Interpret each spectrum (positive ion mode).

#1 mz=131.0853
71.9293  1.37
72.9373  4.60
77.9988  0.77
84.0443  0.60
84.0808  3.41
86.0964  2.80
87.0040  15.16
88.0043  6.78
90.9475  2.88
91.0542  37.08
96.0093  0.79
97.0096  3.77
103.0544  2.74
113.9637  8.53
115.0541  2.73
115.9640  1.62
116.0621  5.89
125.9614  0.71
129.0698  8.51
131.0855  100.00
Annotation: Composition C10H11+; not identified further. Eluted at 5.3 min.

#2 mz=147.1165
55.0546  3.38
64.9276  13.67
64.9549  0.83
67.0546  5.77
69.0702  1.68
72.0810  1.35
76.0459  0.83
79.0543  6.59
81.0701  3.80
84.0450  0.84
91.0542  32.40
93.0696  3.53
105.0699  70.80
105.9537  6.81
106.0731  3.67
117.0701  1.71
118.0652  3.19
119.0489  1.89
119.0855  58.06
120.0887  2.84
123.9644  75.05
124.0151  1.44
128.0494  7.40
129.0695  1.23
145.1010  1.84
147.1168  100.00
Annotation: Precursor loses C2H4 to 119.0855, C3H6 to 105.0699, C4H8 to 91.0542. Best ion formula, uncertain: C11H15+. Eluted at 5.4 min.

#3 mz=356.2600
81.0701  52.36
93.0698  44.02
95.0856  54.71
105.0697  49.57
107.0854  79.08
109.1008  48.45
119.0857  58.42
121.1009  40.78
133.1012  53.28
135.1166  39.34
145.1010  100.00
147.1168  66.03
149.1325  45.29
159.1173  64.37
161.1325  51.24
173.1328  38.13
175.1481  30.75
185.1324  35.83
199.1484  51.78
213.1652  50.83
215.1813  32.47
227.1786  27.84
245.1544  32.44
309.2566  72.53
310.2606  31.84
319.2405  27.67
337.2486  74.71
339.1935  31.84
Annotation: Low-mass fragments fit 147.1168 C11H15+, 145.1010 C11H13+, 107.0854 C8H11+. Eluted at 5.5 min.

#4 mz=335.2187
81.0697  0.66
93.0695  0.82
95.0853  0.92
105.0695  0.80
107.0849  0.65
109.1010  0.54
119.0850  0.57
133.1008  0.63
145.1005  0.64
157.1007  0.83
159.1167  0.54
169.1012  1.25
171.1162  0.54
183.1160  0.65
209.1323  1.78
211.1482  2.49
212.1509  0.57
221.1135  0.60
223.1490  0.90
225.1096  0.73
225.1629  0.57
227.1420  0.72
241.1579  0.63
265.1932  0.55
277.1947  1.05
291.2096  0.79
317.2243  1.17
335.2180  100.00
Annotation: Best ion formula, uncertain: C18H32NaO4+. Eluted at 5.5 min.

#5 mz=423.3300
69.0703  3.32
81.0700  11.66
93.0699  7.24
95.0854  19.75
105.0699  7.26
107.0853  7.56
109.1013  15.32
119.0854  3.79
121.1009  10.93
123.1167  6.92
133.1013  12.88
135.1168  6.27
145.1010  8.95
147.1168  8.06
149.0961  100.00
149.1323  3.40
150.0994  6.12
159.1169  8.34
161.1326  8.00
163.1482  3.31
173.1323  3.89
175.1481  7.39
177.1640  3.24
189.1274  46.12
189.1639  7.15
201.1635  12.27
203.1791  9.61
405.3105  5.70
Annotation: Low-mass fragments fit 149.0961 C10H13O+, 109.1013 C8H13+, 95.0854 C7H11+. Ranked ion formulas (unconfirmed): C22H47O7+ 0.61. Top candidate: [M+H]+ of C22H46O7. Eluted at 5.5 min.

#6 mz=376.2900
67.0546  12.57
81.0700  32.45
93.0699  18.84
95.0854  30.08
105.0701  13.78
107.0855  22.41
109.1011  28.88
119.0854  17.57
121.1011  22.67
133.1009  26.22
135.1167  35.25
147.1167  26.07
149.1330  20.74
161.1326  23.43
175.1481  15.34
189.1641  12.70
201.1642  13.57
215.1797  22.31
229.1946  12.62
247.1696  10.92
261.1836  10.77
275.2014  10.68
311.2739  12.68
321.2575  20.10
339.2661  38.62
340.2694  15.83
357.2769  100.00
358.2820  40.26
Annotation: Low-mass fragments fit 135.1167 C10H15+, 95.0854 C7H11+, 81.0700 C6H9+. Eluted at 5.8 min.

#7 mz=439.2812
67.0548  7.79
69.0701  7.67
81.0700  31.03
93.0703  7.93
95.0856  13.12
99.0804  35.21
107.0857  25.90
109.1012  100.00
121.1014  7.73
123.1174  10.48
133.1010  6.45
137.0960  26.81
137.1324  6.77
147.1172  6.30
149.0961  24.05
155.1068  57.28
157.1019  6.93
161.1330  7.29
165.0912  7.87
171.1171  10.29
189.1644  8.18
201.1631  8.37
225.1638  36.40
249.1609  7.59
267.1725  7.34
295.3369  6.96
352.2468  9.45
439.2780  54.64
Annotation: Low-mass fragments fit 155.1068 C9H15O2+, 109.1012 C8H13+, 99.0804 C6H11O+. Ranked ion formulas (unconfirmed): C21H44O7P+ 0.72. Top candidate: [M+H]+ of C21H43O7P. Eluted at 6.0 min.

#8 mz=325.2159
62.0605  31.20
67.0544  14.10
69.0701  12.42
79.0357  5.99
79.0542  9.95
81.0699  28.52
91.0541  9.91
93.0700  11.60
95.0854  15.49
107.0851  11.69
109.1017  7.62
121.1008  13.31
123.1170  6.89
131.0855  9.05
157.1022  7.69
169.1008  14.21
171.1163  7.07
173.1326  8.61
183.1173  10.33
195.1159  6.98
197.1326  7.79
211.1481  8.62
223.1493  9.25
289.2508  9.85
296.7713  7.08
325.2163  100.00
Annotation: Composition C22H29O2+; not identified further. Eluted at 6.0 min.
Possible structures for C22H32O4 [M+H-2H2O]+ (probability): Iloprost, CC#CCC(C)C(O)C=CC1C(O)CC2CC(=CCCCC(=O)O)CC21, p=0.20; other, p=0.80

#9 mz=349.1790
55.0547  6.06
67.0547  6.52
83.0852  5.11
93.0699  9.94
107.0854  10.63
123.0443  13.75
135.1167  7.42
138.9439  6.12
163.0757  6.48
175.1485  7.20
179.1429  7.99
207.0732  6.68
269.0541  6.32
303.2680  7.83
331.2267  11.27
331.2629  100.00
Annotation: Low-mass fragments fit 123.0443 C7H7O2+, 107.0854 C8H11+, 93.0699 C7H9+. Eluted at 6.1 min.

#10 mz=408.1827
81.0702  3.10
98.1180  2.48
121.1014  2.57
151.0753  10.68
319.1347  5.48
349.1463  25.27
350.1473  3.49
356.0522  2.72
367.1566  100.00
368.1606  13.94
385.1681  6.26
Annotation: Ranked ion formulas (unconfirmed): C21H30NO5S+ 0.10. Eluted at 6.2 min.

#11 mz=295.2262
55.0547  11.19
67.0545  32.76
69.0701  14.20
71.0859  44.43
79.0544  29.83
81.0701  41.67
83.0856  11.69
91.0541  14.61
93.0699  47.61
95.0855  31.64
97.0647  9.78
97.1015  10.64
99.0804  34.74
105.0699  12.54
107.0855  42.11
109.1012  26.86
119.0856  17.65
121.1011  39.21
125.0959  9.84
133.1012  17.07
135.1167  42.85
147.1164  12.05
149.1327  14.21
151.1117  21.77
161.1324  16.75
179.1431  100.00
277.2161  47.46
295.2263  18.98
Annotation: Precursor loses H2O to 277.2161. Ion C18H31O3+, likely [M+H]+ of C18H30O3; structure open. Likely class: Fatty Acyls. Eluted at 6.5 min.

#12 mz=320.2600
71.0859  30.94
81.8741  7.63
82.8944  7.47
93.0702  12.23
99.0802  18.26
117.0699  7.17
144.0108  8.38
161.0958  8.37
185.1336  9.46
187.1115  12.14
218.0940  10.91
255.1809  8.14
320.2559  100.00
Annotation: Low-mass fragments fit 99.0802 C6H11O+, 93.0702 C7H9+, 71.0859 C5H11+. Eluted at 6.6 min.

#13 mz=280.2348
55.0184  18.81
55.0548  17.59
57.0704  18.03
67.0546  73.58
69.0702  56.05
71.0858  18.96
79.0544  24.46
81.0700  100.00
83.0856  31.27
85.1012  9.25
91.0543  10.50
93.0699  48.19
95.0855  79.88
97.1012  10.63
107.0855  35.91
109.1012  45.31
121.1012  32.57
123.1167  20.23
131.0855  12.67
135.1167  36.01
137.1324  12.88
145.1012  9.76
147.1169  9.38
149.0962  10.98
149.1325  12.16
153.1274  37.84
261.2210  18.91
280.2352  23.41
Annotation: Composition C18H31O2+; not identified further. The selected precursor is its M+1 isotope peak. Eluted at 6.9 min.

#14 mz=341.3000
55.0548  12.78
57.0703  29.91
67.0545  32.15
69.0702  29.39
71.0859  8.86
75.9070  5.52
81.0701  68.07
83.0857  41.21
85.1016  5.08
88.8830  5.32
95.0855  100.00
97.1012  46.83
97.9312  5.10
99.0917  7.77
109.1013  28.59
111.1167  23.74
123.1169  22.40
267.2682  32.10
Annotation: Low-mass fragments fit 97.1012 C7H13+, 95.0855 C7H11+, 81.0701 C6H9+. Eluted at 7.0 min.

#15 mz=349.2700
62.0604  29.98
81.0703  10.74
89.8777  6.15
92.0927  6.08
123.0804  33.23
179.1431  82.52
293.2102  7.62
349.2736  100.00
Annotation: Low-mass fragments fit 123.0804 C8H11O+, 81.0703 C6H9+, 62.0604 C2H8NO+. Eluted at 7.0 min.

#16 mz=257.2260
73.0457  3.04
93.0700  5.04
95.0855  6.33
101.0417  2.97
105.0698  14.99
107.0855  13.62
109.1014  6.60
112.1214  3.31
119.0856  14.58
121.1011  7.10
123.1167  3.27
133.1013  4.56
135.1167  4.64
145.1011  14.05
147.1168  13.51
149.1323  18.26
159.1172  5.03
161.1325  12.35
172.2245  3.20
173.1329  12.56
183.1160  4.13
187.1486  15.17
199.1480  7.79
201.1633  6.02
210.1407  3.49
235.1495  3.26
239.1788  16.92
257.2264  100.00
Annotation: Precursor loses C4H8 to 201.1633. Composition C19H29+; not identified further. This scan alone may not settle the call. Eluted at 7.1 min.

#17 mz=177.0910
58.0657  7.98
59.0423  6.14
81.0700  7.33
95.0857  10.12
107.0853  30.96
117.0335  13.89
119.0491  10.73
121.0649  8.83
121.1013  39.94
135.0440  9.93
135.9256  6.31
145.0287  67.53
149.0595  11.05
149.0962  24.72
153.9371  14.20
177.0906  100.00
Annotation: Precursor loses CO to 149.0962, C2H4 to 149.0595, C3H6 to 135.0440. Composition C11H13O2+; not identified further. This scan alone may not settle the call. Eluted at 7.9 min.

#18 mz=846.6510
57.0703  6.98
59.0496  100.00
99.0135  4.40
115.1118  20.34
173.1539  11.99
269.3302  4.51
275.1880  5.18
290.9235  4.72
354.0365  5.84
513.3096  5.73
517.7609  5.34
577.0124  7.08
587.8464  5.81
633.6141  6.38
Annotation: Low-mass fragments fit 173.1539 C10H21O2+, 115.1118 C7H15O+, 59.0496 C3H7O+. Eluted at 8.2 min.

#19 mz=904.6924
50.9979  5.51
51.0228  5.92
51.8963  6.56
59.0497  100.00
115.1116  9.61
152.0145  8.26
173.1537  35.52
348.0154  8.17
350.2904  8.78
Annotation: Best ion formula, uncertain: C46H98NO15+. Eluted at 8.4 min.
Possible structures for C46H94O15 [M+NH4]+ (probability): CCCCOCC(C)OCC(C)OCC(C)OCC(C)OCC(C)OCC(C)OCC(C)OCC(C)OCC(C)OCC(C)OCC(C)OCC(C)OCC(C)OCC(C)O, p=0.30; CCCCOC(C)COC(C)COC(C)COC(C)COC(C)COC(C)COC(C)COC(C)COC(C)COC(C)COC(C)COC(C)COC(C)COC(C)CO, p=0.16; other, p=0.54

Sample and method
Organism or sample type: Homo sapiens
Instrument: Q Exactive
Preparation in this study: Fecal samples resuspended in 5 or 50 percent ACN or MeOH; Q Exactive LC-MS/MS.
Extract: 5% acetonitrile
Material: feces
Project: Fecal characterization test dataset
